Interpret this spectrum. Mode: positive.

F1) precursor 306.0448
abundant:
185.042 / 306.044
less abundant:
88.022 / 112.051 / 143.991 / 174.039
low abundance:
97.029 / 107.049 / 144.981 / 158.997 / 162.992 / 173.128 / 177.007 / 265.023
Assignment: [M+Na]+ of C9H17NO5S2; best candidate, uncertain: CN(C)C(=S)SC1OC(CO)C(O)C(O)C1O. Class: Organooxygen compounds. Confidence 0.61. RT 0.6 min.
Fragment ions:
- 306.044 C9H17NNaO5S2+ (precursor)
- 143.991 C3H7NNaS2+
- 107.049 C7H7O+
- 88.022 C3H6NS+
Candidates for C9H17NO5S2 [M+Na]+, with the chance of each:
- CN(C)C(=S)SC1OC(CO)C(O)C(O)C1O, p=0.61
- other, p=0.39

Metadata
Source: Cucumis melo
Instrument: Q Exactive
Material: root, middle section
Time: 5 days
Data set: bacterized roots
